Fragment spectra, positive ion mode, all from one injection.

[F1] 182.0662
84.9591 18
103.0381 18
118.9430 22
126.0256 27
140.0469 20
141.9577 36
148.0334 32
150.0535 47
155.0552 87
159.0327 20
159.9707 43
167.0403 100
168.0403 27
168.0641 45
Mass differences fit HCN to 155.0552. Fragments with one fitting formula: 103.0381 C4H7O3+. Retention time: 30 s.

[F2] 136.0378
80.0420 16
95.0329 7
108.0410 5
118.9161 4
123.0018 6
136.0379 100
Mass differences fit CO to 108.0410. Retention time: 51 s.

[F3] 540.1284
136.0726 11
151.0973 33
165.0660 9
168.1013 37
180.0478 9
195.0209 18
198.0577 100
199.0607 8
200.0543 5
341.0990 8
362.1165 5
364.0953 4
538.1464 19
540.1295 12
Candidate ion formulas, none certain: C22H26N3O11S+, score 0.11. Retention time: 129 s.

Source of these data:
Organism: Homo sapiens
Acquired on: maXis
Material: urine
Clinical group: healthy
Project: DrugMetabolism
Tags: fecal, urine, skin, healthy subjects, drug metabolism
